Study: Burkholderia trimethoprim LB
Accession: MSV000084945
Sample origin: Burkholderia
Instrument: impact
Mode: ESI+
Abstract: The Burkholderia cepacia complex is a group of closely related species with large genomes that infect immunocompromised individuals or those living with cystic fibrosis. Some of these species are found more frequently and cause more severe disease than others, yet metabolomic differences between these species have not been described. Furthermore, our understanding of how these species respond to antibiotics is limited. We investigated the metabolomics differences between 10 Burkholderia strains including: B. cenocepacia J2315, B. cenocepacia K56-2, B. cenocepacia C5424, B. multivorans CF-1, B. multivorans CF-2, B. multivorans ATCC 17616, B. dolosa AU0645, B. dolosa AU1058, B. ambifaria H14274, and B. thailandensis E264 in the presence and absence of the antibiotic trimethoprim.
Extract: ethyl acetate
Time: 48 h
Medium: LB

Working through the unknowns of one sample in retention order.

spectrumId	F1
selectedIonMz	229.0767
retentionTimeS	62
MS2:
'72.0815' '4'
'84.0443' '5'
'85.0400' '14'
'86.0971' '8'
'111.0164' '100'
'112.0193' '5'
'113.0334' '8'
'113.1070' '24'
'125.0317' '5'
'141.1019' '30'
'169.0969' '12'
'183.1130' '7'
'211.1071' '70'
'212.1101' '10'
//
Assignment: Low-mass fragments fit 113.1070 C6H13N2+, 86.0971 C5H12N+, 85.0400 C3H5N2O+, 84.0443 C4H6NO+.

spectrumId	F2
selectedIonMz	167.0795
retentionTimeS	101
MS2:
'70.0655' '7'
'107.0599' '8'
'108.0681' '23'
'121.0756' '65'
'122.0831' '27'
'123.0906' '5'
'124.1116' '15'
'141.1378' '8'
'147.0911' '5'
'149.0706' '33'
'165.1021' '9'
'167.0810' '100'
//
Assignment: Ion C8H11N2O2+, likely [M+H]+ of C8H10N2O2; structure open. (p = 0.85).
Assigned peaks: 167.0810 = precursor | 149.0706 = C8H9N2O+ loss of H2O | 123.0906 = C7H11N2+ loss of CO2 | 121.0756 = C7H9N2+ loss of CH2O2 | 107.0599 = C6H7N2+ loss of C2H4O2 | 70.0655 = C4H8N+ loss of C4H3NO2

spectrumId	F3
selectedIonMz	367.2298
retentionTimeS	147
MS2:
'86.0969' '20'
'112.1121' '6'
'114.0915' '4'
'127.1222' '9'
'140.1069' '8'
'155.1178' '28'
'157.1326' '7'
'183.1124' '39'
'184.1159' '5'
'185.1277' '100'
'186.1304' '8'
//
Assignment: Low-mass fragments fit 127.1222 C7H15N2+, 112.1121 C7H14N+, 86.0969 C5H12N+.

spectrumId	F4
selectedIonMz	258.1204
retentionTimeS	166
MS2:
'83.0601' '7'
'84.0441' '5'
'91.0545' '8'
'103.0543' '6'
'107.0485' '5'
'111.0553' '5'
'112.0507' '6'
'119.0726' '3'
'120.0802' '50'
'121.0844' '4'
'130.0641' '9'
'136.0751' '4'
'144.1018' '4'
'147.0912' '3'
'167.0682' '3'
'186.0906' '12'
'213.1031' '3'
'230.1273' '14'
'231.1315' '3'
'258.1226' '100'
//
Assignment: Ion C14H16N3O2+, likely [M+H]+ of C14H15N3O2; structure open. (p = 0.79).
Assigned peaks: 258.1226 = precursor | 230.1273 = C13H16N3O+ loss of CO | 213.1031 = C13H13N2O+ loss of CH3NO | 186.0906 = C12H12NO+ loss of C2H4N2O | 147.0912 = C9H11N2+ loss of C5H5NO2 | 136.0751 = C8H10NO+ loss of C6H6N2O | 130.0641 = C9H8N+ loss of C5H8N2O2 | 120.0802 = C8H10N+ loss of C6H6N2O2 | 112.0507 = C4H6N3O+ loss of C10H10O | 111.0553 = C5H7N2O+ loss of C9H9NO | 107.0485 = C7H7O+ loss of C7H9N3O | 103.0543 = C8H7+ loss of C6H9N3O2 | 91.0545 = C7H7+ loss of C7H9N3O2 | 84.0441 = C4H6NO+ loss of C10H10N2O | 83.0601 = C4H7N2+ loss of C10H9NO2

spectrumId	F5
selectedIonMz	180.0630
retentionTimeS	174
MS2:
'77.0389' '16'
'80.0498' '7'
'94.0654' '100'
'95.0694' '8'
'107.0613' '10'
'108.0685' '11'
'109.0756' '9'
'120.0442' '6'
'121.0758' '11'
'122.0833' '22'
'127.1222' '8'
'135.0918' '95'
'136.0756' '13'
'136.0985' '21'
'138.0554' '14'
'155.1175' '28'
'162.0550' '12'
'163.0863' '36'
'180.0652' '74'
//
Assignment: Low-mass fragments fit 94.0654 C6H8N+, 80.0498 C5H6N+.

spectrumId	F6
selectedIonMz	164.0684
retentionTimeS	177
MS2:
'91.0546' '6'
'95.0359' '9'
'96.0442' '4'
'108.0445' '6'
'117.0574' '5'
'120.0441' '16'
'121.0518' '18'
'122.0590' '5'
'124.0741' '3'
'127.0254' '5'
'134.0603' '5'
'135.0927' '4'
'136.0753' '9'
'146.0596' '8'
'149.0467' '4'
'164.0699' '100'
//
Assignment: Ion C9H10NO2+, likely [M+H]+ of C9H9NO2; structure open. (p = 0.85).
Assigned peaks: 164.0699 = precursor | 146.0596 = C9H8NO+ loss of H2O | 136.0753 = C8H10NO+ loss of CO | 134.0603 = C8H8NO+ loss of CH2O | 122.0590 = C7H8NO+ loss of C2H2O | 120.0441 = C7H6NO+ loss of C2H4O | 108.0445 = C6H6NO+ loss of C3H4O | 96.0442 = C5H6NO+ loss of C4H4O | 91.0546 = C7H7+ loss of C2H3NO2
Chance of each structure for C9H9NO2 [M+H]+: 10% 3-hydroxy-5-methyl-5,6-dihydrocyclopenta[b]pyridin-7-one, CC1CC(=O)c2ncc(O)cc21 | 6% CC(=O)C=Cc1cncc(O)c1 (in silico) | 84% other

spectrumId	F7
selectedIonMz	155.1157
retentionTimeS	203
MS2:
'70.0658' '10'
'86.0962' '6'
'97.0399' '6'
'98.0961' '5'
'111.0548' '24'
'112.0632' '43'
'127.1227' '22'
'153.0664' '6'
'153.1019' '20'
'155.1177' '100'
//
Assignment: Ion C8H15N2O+, likely [M+H]+ of C8H14N2O; structure open. (p = 0.87).
Assigned peaks: 155.1177 = precursor | 127.1227 = C7H15N2+ loss of CO | 111.0548 = C5H7N2O+ loss of C3H8 | 98.0961 = C6H12N+ loss of C2H3NO | 97.0399 = C4H5N2O+ loss of C4H10 | 86.0962 = C5H12N+ loss of C3H3NO | 70.0658 = C4H8N+ loss of C4H7NO

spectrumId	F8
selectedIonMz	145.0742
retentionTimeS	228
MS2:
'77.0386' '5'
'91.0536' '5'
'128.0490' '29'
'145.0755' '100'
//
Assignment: [M+H]+ of C9H8N2; best candidate, uncertain: 4-Aminoquinoline, Nc1ccnc2ccccc12. Likely class: Quinolines and derivatives. (p = 0.58).
Assigned peaks: 145.0755 = precursor | 128.0490 = C9H6N+ loss of NH3 | 91.0536 = C7H7+ loss of C2H2N2 | 77.0386 = C6H5+ loss of C3H4N2
Chance of each structure for C9H8N2 [M+H]+: 58% 4-Aminoquinoline, Nc1ccnc2ccccc12 | 15% 2-aminoquinoline, Nc1ccc2ccccc2n1 | 27% other

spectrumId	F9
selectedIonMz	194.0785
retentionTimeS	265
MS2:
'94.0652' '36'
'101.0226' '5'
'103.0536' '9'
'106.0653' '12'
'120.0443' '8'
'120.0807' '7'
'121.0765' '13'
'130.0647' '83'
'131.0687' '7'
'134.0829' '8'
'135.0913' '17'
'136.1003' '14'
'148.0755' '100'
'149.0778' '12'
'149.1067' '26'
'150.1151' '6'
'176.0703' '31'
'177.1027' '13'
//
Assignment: Low-mass fragments fit 94.0652 C6H8N+.

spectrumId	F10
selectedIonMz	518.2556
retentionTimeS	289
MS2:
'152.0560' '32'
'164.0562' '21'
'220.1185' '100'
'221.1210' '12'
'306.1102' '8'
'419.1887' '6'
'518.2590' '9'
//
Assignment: Ion C23H37N5NaO7+, likely [M+Na]+ of C23H37N5O7; structure open. Likely class: Polypeptides. This scan alone may not settle the call. (p = 0.84).
Assigned peaks: 518.2590 = precursor | 306.1102 = C14H16N3O5+
Chance of each structure for C23H37N5O7 [M+Na]+: 12% CCC(C)C(NC(=O)C1CCCN1C(=O)CNC(=O)C1CCC(=O)N1)C(=O)NC(C(=O)O)C(C)C (in silico) | 6% CC(C)CC(NC(=O)C1CCCN1C(=O)CNC(=O)C1CCC(=O)N1)C(=O)NC(C(=O)O)C(C)C (in silico) | 82% other

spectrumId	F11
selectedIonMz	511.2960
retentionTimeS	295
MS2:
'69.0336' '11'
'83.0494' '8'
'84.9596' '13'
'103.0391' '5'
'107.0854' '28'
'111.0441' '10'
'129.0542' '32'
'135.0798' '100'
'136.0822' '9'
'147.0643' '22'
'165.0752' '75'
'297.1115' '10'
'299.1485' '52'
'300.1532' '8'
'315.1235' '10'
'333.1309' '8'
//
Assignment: Low-mass fragments fit 107.0854 C8H11+, 103.0391 C4H7O3+.

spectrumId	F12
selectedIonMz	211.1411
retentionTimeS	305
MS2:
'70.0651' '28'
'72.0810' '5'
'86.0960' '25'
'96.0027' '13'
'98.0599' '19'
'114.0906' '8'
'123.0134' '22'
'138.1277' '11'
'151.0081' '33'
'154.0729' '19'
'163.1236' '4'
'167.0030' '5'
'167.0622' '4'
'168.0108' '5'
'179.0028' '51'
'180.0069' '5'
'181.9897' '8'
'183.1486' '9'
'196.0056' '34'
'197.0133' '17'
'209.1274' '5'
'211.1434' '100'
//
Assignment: The ion is C11H19N2O2+.

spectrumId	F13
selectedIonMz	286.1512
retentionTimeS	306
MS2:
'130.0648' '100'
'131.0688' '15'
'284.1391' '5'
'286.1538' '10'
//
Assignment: Ion C16H20N3O2+, likely [M+H]+ of C16H19N3O2; structure open. (p = 0.71).
Assigned peaks: 286.1538 = precursor | 130.0648 = C9H8N+ loss of C7H12N2O2

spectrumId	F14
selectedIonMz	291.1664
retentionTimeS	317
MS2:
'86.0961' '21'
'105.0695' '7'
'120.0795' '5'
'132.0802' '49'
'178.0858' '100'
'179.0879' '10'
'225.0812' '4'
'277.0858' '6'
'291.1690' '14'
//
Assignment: Formula candidates: C11H23N4O5+ (77% of fragment height). Low-mass fragments fit 86.0961 C5H12N+.

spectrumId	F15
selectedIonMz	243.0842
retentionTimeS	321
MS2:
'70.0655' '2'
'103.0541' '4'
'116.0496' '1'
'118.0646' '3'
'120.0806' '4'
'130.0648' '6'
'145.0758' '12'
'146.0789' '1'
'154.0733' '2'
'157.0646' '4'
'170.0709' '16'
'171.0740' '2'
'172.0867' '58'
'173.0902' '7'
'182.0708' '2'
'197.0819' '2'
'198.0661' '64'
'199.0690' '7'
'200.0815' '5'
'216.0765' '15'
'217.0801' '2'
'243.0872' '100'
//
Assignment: Low-mass fragments fit 120.0806 C8H10N+, 103.0541 C8H7+.

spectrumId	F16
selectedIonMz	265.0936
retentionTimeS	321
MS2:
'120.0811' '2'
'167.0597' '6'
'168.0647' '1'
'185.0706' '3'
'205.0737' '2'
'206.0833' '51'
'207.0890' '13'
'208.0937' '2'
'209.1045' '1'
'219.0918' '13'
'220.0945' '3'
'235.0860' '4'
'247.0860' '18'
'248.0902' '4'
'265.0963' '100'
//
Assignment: Formula candidates: C14H14N2NaO2+ (82% of fragment height).

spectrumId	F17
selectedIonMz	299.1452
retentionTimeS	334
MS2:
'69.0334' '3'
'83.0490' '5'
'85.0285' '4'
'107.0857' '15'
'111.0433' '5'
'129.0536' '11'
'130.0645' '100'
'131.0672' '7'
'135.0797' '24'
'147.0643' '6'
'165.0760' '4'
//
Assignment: Low-mass fragments fit 107.0857 C8H11+.

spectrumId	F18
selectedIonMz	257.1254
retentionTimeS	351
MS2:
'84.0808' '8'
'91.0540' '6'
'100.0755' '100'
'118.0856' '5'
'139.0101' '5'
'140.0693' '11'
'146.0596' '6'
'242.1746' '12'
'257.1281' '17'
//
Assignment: Low-mass fragments fit 118.0856 C5H12NO2+, 91.0540 C7H7+, 84.0808 C5H10N+.

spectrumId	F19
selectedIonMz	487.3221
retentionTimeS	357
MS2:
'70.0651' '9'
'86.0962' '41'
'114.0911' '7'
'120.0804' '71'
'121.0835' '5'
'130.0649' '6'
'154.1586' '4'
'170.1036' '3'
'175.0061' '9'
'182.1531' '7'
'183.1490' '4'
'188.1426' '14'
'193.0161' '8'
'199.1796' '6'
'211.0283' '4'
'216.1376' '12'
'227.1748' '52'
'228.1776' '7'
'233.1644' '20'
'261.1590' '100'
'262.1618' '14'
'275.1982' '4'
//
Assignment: Low-mass fragments fit 130.0649 C9H8N+, 86.0962 C5H12N+, 70.0651 C4H8N+.

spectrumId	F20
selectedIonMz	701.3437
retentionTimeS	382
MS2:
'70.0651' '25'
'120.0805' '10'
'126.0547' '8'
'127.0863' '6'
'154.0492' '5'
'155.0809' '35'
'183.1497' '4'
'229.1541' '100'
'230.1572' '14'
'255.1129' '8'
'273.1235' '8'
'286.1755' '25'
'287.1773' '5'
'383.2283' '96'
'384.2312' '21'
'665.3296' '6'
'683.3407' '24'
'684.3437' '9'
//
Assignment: Low-mass fragments fit 120.0805 C8H10N+, 70.0651 C4H8N+.

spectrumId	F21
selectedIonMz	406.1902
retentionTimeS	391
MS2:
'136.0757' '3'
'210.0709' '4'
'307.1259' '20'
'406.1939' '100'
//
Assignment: Ion C18H29N3NaO6+, likely [M+Na]+ of C18H29N3O6; structure open. This scan alone may not settle the call. (p = 0.82).
Assigned peaks: 406.1939 = precursor | 210.0709 = C5H12N3O6+ loss of C13H17Na | 136.0757 = C8H10NO+

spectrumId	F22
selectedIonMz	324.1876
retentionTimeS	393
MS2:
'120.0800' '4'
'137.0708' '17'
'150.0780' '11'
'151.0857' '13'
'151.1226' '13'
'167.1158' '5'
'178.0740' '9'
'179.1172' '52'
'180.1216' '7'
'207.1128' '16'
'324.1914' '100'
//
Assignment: Ion C16H26N3O4+, likely [M+H]+ of C16H25N3O4; structure open. (p = 0.89).
Assigned peaks: 324.1914 = precursor | 207.1128 = C11H15N2O2+ loss of C5H11NO2 | 179.1172 = C10H15N2O+ loss of C6H11NO3 | 151.1226 = C9H15N2+ loss of C7H11NO4 | 151.0857 = C8H11N2O+ loss of C8H15NO3 | 137.0708 = C7H9N2O+ loss of C9H17NO3 | 120.0800 = C8H10N+
